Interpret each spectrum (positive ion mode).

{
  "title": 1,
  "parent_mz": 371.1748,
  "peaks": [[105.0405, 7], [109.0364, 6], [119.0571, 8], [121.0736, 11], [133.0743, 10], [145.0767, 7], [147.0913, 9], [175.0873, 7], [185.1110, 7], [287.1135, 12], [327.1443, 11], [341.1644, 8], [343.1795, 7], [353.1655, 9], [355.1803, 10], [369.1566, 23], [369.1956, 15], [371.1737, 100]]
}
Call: Losses from the precursor: CO to 343.1795, CH2O to 341.1644. Observed at 127 s.

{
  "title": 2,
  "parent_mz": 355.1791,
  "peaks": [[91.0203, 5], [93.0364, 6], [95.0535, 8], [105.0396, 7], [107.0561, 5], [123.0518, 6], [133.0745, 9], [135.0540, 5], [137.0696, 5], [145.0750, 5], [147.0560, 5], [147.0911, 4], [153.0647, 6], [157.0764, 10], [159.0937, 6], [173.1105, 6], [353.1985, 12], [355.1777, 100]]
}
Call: No annotation. Observed at 128 s.

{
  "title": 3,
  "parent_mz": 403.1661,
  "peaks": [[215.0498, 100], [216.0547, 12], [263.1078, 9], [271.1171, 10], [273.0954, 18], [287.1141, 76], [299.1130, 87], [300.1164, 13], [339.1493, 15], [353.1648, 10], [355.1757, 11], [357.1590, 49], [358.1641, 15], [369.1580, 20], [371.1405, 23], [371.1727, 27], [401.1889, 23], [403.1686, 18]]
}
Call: Losses from the precursor: CH2O2 to 357.1590, CH2O2 + H2O to 339.1493. Observed at 128 s.

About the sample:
Species: Sarcophyton glaucum
MS platform: maXis
Sample: latitude and longitude as deposited: 7.27 N, 134.53 E; extract: dichloromethane-methanol (1:1); method: C18 reverse phase, ESI positive, maXis; material: soft coral tissue, dried; genotype: clade D
Dataset: Sarcophyton coral samples from Palau
